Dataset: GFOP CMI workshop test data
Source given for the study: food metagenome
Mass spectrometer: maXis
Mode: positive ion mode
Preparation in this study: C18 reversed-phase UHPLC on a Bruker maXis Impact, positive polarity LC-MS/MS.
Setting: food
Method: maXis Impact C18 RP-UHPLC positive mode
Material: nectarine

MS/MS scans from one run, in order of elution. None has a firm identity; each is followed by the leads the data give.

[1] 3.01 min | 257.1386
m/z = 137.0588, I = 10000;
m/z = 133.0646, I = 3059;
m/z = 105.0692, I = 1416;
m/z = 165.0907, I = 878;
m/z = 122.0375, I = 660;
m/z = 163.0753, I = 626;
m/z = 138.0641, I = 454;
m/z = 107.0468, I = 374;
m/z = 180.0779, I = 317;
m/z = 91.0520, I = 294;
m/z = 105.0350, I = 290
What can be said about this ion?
Tentatively 2-[4-(3-Hydroxypropyl)-2-methoxyphenoxy]-1,3-propanediol, COc1cc(CCCO)ccc1OC(CO)CO (C13H20O5, [M+H]+). Class: Phenol ethers. Estimated probability 0.63.
Peak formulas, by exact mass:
  105.0692 = C8H9+ loss of C5H12O5
  133.0646 = C9H9O+ loss of C4H12O4
  137.0588 = C8H9O2+ loss of C5H12O3
  163.0753 = C10H11O2+ loss of C3H10O3
  165.0907 = C10H13O2+ loss of C3H8O3
Ranked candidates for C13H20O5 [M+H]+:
  2-[4-(3-Hydroxypropyl)-2-methoxyphenoxy]-1,3-propanediol, COc1cc(CCCO)ccc1OC(CO)CO 0.63
  none of these 0.37

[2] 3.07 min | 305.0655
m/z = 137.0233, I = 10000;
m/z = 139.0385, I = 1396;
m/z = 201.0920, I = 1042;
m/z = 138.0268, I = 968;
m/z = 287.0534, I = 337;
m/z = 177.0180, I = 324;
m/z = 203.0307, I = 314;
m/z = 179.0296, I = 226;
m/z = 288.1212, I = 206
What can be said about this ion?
Best ion formula, uncertain: C15H13O7+. This ion alone may not settle the call. Estimated probability 0.87.
Peak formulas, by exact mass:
  137.0233 = C7H5O3+ loss of C8H8O4
  139.0385 = C7H7O3+ loss of C8H6O4

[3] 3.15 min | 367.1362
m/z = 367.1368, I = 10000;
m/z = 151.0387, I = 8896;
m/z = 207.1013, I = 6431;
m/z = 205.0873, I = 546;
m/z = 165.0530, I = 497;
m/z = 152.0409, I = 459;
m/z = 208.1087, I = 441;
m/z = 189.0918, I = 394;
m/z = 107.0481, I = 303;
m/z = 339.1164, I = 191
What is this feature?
Best ion formula, uncertain: C16H24NaO8+. Estimated probability 0.85.
Peak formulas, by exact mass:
  151.0387 = C8H7O3+
  207.1013 = C12H15O3+ loss of C4H9NaO5
  367.1368 = C16H24NaO8+ precursor

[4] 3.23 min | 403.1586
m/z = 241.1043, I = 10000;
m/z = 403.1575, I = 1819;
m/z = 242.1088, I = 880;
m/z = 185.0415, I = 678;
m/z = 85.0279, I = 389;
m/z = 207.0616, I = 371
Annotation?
Ion C16H28NaO10+, likely [M+Na]+ of C16H28O10; structure open. Estimated probability 0.77.
Peak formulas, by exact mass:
  185.0415 = C6H10NaO5+
  241.1043 = C10H18NaO5+ loss of C6H10O5
  403.1575 = C16H28NaO10+ precursor

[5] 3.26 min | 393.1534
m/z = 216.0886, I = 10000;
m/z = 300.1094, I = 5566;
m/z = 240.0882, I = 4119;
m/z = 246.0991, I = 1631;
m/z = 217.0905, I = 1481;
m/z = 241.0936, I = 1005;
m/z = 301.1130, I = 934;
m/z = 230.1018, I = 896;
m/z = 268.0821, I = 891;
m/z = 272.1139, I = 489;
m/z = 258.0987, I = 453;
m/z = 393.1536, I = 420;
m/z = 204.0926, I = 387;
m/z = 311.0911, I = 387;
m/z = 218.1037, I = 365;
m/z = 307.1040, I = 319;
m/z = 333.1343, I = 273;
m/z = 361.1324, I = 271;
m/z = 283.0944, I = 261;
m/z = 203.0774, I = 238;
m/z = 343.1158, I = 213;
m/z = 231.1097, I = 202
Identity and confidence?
Tentatively COC(=O)NC(C(=O)OC)C(O)Cc1c(C)nc2n(C)c3nc[nH]c3c(=O)n12 (C16H20N6O6, [M+H]+). Class: Carboxylic acids and derivatives. Estimated probability 0.66.
Peak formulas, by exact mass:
  230.1018 = C10H16NO5+ loss of C6H5N5O
  240.0882 = C12H10N5O+ loss of C4H11NO5
  258.0987 = C12H12N5O2+ loss of C4H9NO4
  272.1139 = C13H14N5O2+ loss of C3H7NO4
  300.1094 = C14H14N5O3+ loss of C2H7NO3
  393.1536 = C16H21N6O6+ precursor
Ranked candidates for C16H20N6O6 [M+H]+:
  COC(=O)NC(C(=O)OC)C(O)Cc1c(C)nc2n(C)c3nc[nH]c3c(=O)n12 0.66
  COC(=O)NC(CC(O)c1c(C)nc2n(C)c3nc[nH]c3c(=O)n12)C(=O)OC (in silico) 0.03
  none of these 0.31

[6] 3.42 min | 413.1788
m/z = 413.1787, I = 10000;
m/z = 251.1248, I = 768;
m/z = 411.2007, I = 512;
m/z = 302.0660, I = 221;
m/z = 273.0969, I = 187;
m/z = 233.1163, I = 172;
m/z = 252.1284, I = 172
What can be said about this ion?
Best ion formula, uncertain: C18H30NaO9+.

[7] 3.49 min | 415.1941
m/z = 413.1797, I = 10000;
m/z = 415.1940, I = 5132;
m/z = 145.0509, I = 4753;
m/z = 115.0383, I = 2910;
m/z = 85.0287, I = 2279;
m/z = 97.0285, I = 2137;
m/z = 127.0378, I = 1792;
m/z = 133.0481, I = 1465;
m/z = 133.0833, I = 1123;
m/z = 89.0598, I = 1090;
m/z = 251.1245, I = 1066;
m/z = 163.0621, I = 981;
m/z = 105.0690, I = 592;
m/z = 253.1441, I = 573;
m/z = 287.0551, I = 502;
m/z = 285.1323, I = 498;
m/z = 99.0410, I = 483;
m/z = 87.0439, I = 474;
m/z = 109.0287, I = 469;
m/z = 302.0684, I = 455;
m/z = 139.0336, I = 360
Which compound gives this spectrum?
Small ions: 115.0383 C5H7O3+, 105.0690 C8H9+, 97.0285 C5H5O2+, 89.0598 C4H9O2+, 85.0287 C4H5O2+.

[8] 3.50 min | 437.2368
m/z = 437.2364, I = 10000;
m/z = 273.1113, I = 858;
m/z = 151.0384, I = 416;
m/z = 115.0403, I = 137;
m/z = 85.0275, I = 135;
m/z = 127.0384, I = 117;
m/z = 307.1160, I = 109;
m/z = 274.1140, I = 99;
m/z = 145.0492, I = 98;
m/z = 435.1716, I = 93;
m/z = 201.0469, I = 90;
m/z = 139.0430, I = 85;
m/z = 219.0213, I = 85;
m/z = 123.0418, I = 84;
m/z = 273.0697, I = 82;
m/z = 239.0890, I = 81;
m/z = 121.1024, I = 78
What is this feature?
Ion C19H34N4NaO6+, likely [M+Na]+ of C19H34N4O6; structure open. This ion alone may not settle the call. Estimated probability 0.72.
Peak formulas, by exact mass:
  85.0275 = C4H5O2+
  123.0418 = C5H8NaO2+
  127.0384 = C6H7O3+
  145.0492 = C6H9O4+
  151.0384 = C8H7O3+
  201.0469 = C5H10N2NaO5+
  273.1113 = C16H17O4+ loss of C3H17N4NaO2
  307.1160 = C14H20NaO6+ loss of C5H14N4
  437.2364 = C19H34N4NaO6+ precursor

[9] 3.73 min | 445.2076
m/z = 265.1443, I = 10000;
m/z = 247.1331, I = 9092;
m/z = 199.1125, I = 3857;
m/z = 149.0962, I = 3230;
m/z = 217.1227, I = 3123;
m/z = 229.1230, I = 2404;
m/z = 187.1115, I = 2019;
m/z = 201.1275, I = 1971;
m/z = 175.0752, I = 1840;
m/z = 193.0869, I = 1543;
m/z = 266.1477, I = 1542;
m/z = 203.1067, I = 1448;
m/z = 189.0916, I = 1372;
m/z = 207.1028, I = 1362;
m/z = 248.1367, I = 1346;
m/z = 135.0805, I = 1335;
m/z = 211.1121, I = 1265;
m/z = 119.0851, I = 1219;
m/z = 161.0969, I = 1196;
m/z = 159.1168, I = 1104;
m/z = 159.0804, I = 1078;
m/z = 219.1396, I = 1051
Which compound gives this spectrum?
Tentatively dihydrophaseic acid 4-O-glucoside, CC(C=CC1(O)C2(C)COC1(C)CC(OC1OC(CO)C(O)C(O)C1O)C2)=CC(=O)O or a related isomer (C21H32O10, [M+H]+). Class: Prenol lipids. Estimated probability 0.66.
Peak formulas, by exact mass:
  119.0851 = C9H11+
  135.0805 = C9H11O+
  149.0962 = C10H13O+
  159.0804 = C11H11O+
  159.1168 = C12H15+
  175.0752 = C11H11O2+
  187.1115 = C13H15O+
  189.0916 = C12H13O2+
  201.1275 = C14H17O+
  203.1067 = C13H15O2+
  211.1121 = C15H15O+
  217.1227 = C14H17O2+
  229.1230 = C15H17O2+
  247.1331 = C15H19O3+ loss of C6H14O7
  265.1443 = C15H21O4+ loss of C6H12O6
Ranked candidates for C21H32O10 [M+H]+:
  dihydrophaseic acid 4-O-glucoside, CC(C=CC1(O)C2(C)COC1(C)CC(OC1OC(CO)C(O)C(O)C1O)C2)=CC(=O)O 0.66
  CC1C2(OC3OC(CO)C(O)C(O)C3O)CC34CC(=O)OC3(CC(O)C4C)C1(C)CO2 0.09
  none of these 0.25

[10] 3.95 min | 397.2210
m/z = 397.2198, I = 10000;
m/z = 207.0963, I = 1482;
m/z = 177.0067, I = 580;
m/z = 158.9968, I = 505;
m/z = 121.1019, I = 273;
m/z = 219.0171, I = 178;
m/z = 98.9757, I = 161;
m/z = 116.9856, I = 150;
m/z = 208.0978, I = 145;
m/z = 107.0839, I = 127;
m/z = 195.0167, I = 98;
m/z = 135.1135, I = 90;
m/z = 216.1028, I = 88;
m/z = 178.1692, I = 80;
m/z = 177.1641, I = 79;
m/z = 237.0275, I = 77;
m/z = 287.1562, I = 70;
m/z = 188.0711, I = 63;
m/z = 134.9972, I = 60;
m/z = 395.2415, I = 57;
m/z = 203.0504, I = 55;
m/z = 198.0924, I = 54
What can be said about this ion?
Composition C19H34NaO7+; not identified further. This ion alone may not settle the call.

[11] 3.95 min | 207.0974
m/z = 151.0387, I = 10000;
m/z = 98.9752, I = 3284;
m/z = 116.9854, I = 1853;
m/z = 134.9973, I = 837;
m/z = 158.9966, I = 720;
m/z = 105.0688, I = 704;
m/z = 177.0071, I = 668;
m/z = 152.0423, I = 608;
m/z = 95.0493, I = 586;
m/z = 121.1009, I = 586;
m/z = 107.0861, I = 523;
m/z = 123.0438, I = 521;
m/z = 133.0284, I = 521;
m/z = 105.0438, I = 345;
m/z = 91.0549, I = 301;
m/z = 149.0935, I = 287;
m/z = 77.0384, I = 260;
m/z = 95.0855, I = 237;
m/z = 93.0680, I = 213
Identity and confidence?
Small ions: 121.1009 C9H13+, 107.0861 C8H11+, 95.0493 C6H7O+.

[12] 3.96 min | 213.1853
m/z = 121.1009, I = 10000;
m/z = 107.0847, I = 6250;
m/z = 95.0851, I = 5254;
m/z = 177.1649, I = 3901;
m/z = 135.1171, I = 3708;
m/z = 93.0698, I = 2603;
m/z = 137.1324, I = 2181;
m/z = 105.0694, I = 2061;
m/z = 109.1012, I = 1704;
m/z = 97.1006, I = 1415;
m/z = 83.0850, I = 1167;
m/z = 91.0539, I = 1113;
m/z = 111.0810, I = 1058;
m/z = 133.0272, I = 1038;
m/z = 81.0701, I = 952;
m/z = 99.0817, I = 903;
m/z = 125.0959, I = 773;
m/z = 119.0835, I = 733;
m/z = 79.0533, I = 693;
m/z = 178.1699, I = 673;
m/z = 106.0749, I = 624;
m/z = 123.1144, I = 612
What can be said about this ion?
Ion C13H25O2+, likely [M+H]+ of C13H24O2; structure open. Estimated probability 0.95.
Peak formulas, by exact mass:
  79.0533 = C6H7+ loss of C7H18O2
  81.0701 = C6H9+ loss of C7H16O2
  83.0850 = C6H11+ loss of C7H14O2
  91.0539 = C7H7+ loss of C6H18O2
  93.0698 = C7H9+ loss of C6H16O2
  95.0851 = C7H11+ loss of C6H14O2
  97.1006 = C7H13+ loss of C6H12O2
  105.0694 = C8H9+ loss of C5H16O2
  107.0847 = C8H11+ loss of C5H14O2
  109.1012 = C8H13+ loss of C5H12O2
  111.0810 = C7H11O+ loss of C6H14O
  125.0959 = C8H13O+ loss of C5H12O
  135.1171 = C10H15+ loss of C3H10O2
  137.1324 = C10H17+ loss of C3H8O2

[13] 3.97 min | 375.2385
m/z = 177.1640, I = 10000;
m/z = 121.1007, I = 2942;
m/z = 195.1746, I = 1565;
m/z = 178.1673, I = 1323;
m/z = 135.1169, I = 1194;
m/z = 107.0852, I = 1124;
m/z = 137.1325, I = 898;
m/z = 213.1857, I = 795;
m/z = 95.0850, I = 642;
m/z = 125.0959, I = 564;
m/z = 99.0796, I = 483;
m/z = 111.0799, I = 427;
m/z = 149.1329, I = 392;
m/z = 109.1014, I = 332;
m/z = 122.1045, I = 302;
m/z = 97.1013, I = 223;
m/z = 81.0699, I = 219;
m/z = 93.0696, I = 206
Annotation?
Tentatively Tsangane L 3-glucoside, CC1=C(CCC(C)O)C(C)(C)CC(OC2OC(CO)C(O)C(O)C2O)C1 or a related isomer (C19H34O7, [M+H]+). Class: Prenol lipids. Estimated probability 0.65.
Peak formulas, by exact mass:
  95.0850 = C7H11+
  99.0796 = C6H11O+
  107.0852 = C8H11+
  111.0799 = C7H11O+
  121.1007 = C9H13+
  125.0959 = C8H13O+
  135.1169 = C10H15+
  137.1325 = C10H17+
  177.1640 = C13H21+ loss of C6H14O7
  195.1746 = C13H23O+ loss of C6H12O6
Ranked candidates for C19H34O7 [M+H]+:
  Tsangane L 3-glucoside, CC1=C(CCC(C)O)C(C)(C)CC(OC2OC(CO)C(O)C(O)C2O)C1 0.34
  CC1=C(CCC(C)OC2OC(CO)C(O)C(O)C2O)C(C)(C)CC(O)C1 0.12
  none of these 0.54

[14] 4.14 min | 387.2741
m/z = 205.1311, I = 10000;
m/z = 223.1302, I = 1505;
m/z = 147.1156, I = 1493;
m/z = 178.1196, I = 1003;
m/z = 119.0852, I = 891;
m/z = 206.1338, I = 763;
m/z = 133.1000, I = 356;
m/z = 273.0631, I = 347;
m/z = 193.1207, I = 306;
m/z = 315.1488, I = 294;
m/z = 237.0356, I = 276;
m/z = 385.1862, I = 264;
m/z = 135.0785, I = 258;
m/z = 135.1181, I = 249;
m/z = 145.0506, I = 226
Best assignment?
Best ion formula, uncertain: C20H36N4NaO2+. Estimated probability 0.78.
Peak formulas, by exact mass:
  119.0852 = C9H11+
  147.1156 = C11H15+
  178.1196 = C9H17NNaO+
  205.1311 = C10H18N2NaO+ loss of C10H18N2O
  223.1302 = C11H17N3O2+•

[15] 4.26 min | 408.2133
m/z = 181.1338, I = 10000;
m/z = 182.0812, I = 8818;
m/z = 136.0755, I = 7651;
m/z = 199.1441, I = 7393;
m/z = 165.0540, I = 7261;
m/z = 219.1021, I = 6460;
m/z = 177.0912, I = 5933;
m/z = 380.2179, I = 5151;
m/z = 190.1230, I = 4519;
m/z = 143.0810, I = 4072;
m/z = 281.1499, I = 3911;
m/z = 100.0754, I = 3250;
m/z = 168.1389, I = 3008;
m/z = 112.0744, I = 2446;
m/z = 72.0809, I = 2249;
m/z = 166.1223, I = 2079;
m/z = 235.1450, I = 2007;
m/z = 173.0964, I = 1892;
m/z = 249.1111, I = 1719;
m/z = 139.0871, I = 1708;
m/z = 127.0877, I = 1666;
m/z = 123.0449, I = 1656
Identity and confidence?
Ion C20H30N3O6+, likely [M+H]+ of C20H29N3O6; structure open. Estimated probability 0.84.
Peak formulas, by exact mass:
  72.0809 = C4H10N+
  100.0754 = C5H10NO+
  136.0755 = C8H10NO+
  139.0871 = C7H11N2O+
  143.0810 = C6H11N2O2+
  165.0540 = C9H9O3+
  166.1223 = C10H16NO+
  168.1389 = C10H18NO+
  173.0964 = C12H13O+
  177.0912 = C11H13O2+
  181.1338 = C10H17N2O+
  182.0812 = C9H12NO3+
  190.1230 = C12H16NO+
  199.1441 = C10H19N2O2+
  219.1021 = C13H15O3+ loss of C7H15N3O3
  249.1111 = C14H17O4+ loss of C6H13N3O2
  281.1499 = C14H21N2O4+ loss of C6H9NO2
  380.2179 = C19H30N3O5+ loss of CO
Ranked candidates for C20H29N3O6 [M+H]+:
  CC(C)C(NC=O)C(=O)NC(C(=O)NC(Cc1ccc(O)cc1)C(=O)O)C(C)C (in silico) 0.16
  none of these 0.84
